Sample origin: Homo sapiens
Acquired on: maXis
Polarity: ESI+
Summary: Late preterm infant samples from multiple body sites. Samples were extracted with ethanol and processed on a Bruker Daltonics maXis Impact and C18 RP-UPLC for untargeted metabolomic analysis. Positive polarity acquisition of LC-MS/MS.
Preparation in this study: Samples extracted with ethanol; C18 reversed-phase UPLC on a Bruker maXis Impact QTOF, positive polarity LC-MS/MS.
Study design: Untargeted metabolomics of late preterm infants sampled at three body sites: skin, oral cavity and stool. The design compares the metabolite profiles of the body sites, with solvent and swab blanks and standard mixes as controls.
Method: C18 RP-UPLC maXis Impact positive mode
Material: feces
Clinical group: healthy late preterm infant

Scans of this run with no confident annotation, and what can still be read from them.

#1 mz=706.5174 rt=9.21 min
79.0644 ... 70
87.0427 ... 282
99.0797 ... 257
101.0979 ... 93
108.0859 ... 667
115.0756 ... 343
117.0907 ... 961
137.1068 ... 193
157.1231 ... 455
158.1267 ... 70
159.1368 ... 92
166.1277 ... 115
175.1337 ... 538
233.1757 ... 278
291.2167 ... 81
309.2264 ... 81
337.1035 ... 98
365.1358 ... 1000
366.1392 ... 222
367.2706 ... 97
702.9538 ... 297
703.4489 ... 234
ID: Small ions: 101.0979 C6H13O+, 87.0427 C4H7O2+.

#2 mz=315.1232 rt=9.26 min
95.0490 ... 22
105.0334 ... 370 C7H5O+
106.0371 ... 35
149.0598 ... 1000 C9H9O2+
150.0633 ... 132
ID: [M+H]+ of C18H18O5; probably Diethylene glycol dibenzoate, O=C(OCCOCCOC(=O)c1ccccc1)c1ccccc1 or a near isomer. Estimated probability 0.89.
Chance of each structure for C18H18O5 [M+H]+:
  42% Diethylene glycol dibenzoate, O=C(OCCOCCOC(=O)c1ccccc1)c1ccccc1
  58% something else

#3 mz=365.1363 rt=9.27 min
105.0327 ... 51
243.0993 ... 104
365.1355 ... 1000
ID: Tentative composition C20H22NaO5+. Estimated probability 0.63.
Chance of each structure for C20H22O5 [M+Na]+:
  29% Di(propylene glycol) dibenzoate, CC(COCC(C)OC(=O)c1ccccc1)OC(=O)c1ccccc1
  9% 2-(2-benzoyloxypropoxy)propyl benzoate, CC(COC(=O)c1ccccc1)OCC(C)OC(=O)c1ccccc1
  6% 3-(3-benzoyloxypropoxy)propyl benzoate, O=C(OCCCOCCCOC(=O)c1ccccc1)c1ccccc1
  5% [2-(benzoyloxymethyl)-2-(hydroxymethyl)butyl] benzoate, CCC(CO)(COC(=O)c1ccccc1)COC(=O)c1ccccc1
  51% something else

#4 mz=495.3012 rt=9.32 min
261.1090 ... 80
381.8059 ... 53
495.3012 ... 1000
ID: The ion is C29H45NaO3P+. Another ion of the same compound would help confirm this.

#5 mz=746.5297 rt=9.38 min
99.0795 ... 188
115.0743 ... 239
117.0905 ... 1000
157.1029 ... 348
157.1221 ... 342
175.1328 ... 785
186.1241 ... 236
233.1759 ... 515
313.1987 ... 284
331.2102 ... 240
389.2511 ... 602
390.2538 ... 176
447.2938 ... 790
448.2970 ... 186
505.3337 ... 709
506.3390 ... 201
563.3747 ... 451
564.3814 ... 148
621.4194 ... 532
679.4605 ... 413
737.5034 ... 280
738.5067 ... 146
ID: Formula candidates: C40H77NO9P+, score 0.11.

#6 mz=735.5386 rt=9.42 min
79.0650 ... 101
87.0431 ... 521 C4H7O2+
99.0803 ... 432 C6H11O+
101.0952 ... 62 C6H13O+
108.0853 ... 895
115.0754 ... 439 C6H11O2+
117.0904 ... 1000 C6H13O2+
137.1069 ... 399 C8H13N2+
157.1223 ... 462 C9H17O2+
159.1395 ... 76 C9H19O2+
166.1286 ... 219
175.1332 ... 822 C9H19O3+
176.1350 ... 63
184.0734 ... 515 C5H15NO4P+
233.1745 ... 390
251.1853 ... 68
291.2182 ... 123
309.2262 ... 84
367.2693 ... 180 C17H40N2O4P+
425.3130 ... 97
591.5375 ... 111
592.5493 ... 69 C41H70NO+
ID: Tentative composition C42H76N2O6P+. A better scan would help confirm this. Estimated probability 0.75.

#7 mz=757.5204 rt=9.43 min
99.0801 ... 9 C6H11O+
115.0754 ... 9 C6H11O2+
117.0907 ... 35 C6H13O2+
157.1041 ... 17
157.1220 ... 12 C9H17O2+
175.1329 ... 28 C9H19O3+
184.0737 ... 17
186.1251 ... 19 C11H17NNa+
233.1756 ... 14
313.1971 ... 14
331.2094 ... 13
389.2515 ... 34
447.2935 ... 38 C20H45N2NaO5P+
448.2966 ... 9
505.3350 ... 39
506.3400 ... 10
563.3768 ... 30
564.3790 ... 10
621.4195 ... 27
679.4610 ... 25
737.4984 ... 17
757.5214 ... 1000 C42H75N2NaO6P+ (precursor)
ID: Tentative composition C42H75N2NaO6P+. Another ion of the same compound would help confirm this. Estimated probability 0.82.

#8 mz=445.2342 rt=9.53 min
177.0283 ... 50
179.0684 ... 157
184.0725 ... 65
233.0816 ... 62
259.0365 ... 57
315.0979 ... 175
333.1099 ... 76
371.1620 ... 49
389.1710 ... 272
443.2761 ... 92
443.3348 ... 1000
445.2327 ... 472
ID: Tentative composition C20H39NaO7P+.

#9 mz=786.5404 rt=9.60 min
99.0800 ... 15 C6H11O+
117.0912 ... 39 C6H13O2+
157.1037 ... 22
157.1212 ... 15 C9H17O2+
175.1333 ... 34 C9H19O3+
184.0735 ... 20
186.1247 ... 28 C11H17NNa+
215.1462 ... 12
233.1753 ... 21 C12H25O4+
331.2110 ... 13
389.2518 ... 36
447.2924 ... 44
505.3360 ... 44
506.3401 ... 12
563.3769 ... 41
564.3774 ... 11
621.4185 ... 38
622.4205 ... 14
679.4611 ... 34
737.5031 ... 30
738.5092 ... 12
786.5417 ... 1000 C44H78NNaO7P+ (precursor)
ID: Likely the lipid PC O-36:6 (C44H78NO7P, [M+Na]+). Another ion of the same compound would help confirm this. Estimated probability 0.74.

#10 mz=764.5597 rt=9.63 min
87.0433 ... 408 C4H7O2+
99.0802 ... 305 C6H11O+
101.0949 ... 69 C6H13O+
108.0856 ... 797
115.0752 ... 412 C6H11O2+
117.0909 ... 1000 C6H13O2+
118.0938 ... 94
137.1072 ... 239
157.1224 ... 503 C9H17O2+
158.1240 ... 78
159.1372 ... 68 C9H19O2+
166.1289 ... 132
175.1332 ... 887 C9H19O3+
176.1372 ... 83
184.0730 ... 110 C5H15NO4P+
195.1505 ... 84
215.1653 ... 87 C12H23O3+
233.1748 ... 476 C12H25O4+
291.2169 ... 98
309.2305 ... 85
367.2718 ... 112
425.3099 ... 78 C28H41O3+
ID: Likely the lipid PC O-36:6 (C44H78NO7P, [M+H]+). A better scan would help confirm this. Estimated probability 0.74.

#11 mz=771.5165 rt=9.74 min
87.0427 ... 57 C4H7O2+
99.0804 ... 26 C6H11O+
115.0745 ... 48 C6H11O2+
117.0917 ... 57 C6H13O2+
157.1220 ... 30 C9H17O2+
175.1319 ... 47 C9H19O3+
200.1226 ... 30
233.1742 ... 29 C12H25O4+
313.2013 ... 19 C17H29O5+
337.1054 ... 23
387.2335 ... 24
389.2490 ... 29
417.2521 ... 21
445.2807 ... 20
447.2921 ... 51
505.3351 ... 40
563.3750 ... 40
564.3816 ... 18
621.4202 ... 41
679.4619 ... 32 C35H68O10P+ (C7H8 lost)
737.5139 ... 36
771.5170 ... 1000 C42H76O10P+ (precursor)
ID: Tentative composition C42H76O10P+.

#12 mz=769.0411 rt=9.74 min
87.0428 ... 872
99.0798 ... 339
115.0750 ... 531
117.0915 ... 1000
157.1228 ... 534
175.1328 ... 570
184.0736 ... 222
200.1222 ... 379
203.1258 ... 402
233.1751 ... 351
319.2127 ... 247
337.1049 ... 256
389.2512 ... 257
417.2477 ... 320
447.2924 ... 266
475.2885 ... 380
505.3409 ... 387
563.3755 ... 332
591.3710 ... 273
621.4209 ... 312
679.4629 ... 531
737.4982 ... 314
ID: Small ions: 87.0428 C4H7O2+.

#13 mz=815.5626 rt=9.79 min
99.0800 ... 18 C6H11O+
117.0908 ... 42 C6H13O2+
157.1049 ... 24
157.1220 ... 24 C9H17O2+
175.1324 ... 35 C9H19O3+
186.1240 ... 34
215.1456 ... 14 C15H19O+
233.1750 ... 26 C12H25O4+
331.2127 ... 19
389.2503 ... 42
447.2943 ... 57
448.2966 ... 13
505.3348 ... 44
563.3777 ... 44
621.4180 ... 45
622.4198 ... 13
679.4596 ... 38
680.4659 ... 16
737.5035 ... 32
738.5012 ... 14
795.5453 ... 21
815.5625 ... 1000 C46H81NaO8P+ (precursor)
ID: Tentative composition C46H81NaO8P+. Another ion of the same compound would help confirm this. Estimated probability 0.54.

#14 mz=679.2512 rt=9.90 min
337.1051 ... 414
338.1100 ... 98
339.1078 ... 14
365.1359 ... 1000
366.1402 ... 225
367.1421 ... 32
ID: Formula candidates: C40H39O10+, score 0.14.

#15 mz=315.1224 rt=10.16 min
105.0327 ... 357 C7H5O+
106.0336 ... 30
149.0600 ... 1000 C9H9O2+
150.0646 ... 111
ID: [M+H]+ of C18H18O5; probably Diethylene glycol dibenzoate, O=C(OCCOCCOC(=O)c1ccccc1)c1ccccc1 or a near isomer. Estimated probability 0.89.
Chance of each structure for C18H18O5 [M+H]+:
  42% Diethylene glycol dibenzoate, O=C(OCCOCCOC(=O)c1ccccc1)c1ccccc1
  58% something else

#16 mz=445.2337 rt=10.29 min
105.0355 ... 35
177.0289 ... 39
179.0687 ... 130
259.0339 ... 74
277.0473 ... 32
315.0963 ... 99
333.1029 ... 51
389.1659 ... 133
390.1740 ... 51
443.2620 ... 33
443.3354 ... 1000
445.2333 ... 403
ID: Tentative composition C20H39NaO7P+. Much of the strong signal is not assigned to this ion.

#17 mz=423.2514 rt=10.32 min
115.9635 ... 43
133.9755 ... 39
134.9836 ... 122 C3H4O4P+
152.9956 ... 304 C3H6O5P+
162.9795 ... 352 C4H4O5P+
163.9811 ... 60
171.0057 ... 43 C3H8O6P+
180.9895 ... 1000 C4H6O6P+
181.9924 ... 44
198.9990 ... 158 C4H8O7P+
365.1400 ... 40
421.2050 ... 59
ID: Ion C20H40O7P+, likely [M+H]+ of C20H39O7P; structure open. A better scan would help confirm this. Estimated probability 0.86.
Chance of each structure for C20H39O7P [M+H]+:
  30% dibutyl 2-dibutoxyphosphorylbutanedioate, CCCCOC(=O)CC(C(=O)OCCCC)P(=O)(OCCCC)OCCCC
  11% (1,4-dioctoxy-1,4-dioxobutan-2-yl)phosphonic acid, CCCCCCCCOC(=O)CC(C(=O)OCCCCCCCC)P(=O)(O)O
  59% something else

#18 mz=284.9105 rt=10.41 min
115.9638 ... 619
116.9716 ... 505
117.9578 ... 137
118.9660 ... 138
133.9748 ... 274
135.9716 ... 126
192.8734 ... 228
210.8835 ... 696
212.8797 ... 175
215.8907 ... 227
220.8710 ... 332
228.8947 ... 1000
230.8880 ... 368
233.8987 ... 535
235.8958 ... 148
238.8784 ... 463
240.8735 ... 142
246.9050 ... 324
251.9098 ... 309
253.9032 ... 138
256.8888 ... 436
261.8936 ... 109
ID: Likely inorganic or metal-containing ion. Estimated probability 0.80.

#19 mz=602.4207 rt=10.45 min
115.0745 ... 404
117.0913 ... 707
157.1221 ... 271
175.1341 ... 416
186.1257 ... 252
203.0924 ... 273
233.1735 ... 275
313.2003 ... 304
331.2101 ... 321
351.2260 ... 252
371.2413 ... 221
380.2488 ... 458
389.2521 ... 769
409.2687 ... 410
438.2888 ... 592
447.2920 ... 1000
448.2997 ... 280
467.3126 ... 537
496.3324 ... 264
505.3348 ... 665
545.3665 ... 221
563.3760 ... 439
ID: Formula candidates: C32H61NO7P+, score 0.16.

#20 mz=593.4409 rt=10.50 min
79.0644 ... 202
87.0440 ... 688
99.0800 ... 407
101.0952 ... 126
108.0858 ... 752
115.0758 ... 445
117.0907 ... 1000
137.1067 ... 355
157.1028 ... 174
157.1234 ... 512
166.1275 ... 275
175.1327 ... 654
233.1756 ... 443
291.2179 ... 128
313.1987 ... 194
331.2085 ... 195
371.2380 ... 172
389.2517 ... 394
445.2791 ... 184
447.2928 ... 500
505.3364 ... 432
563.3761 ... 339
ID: Small ions: 87.0440 C4H7O2+.

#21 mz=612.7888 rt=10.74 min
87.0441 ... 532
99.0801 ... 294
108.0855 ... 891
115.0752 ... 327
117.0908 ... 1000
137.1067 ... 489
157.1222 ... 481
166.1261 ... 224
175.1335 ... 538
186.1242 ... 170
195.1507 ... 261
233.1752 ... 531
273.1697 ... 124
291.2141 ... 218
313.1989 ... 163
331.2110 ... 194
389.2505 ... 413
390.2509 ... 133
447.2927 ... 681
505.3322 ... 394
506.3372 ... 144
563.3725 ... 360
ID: Small ions: 87.0441 C4H7O2+.

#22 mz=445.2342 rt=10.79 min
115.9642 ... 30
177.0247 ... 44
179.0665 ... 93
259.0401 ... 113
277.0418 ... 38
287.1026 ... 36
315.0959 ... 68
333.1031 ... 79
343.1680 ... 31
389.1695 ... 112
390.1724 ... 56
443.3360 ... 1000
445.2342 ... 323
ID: The ion is C20H39NaO7P+. Another ion of the same compound would help confirm this. Much of the strong signal is not assigned to this ion.
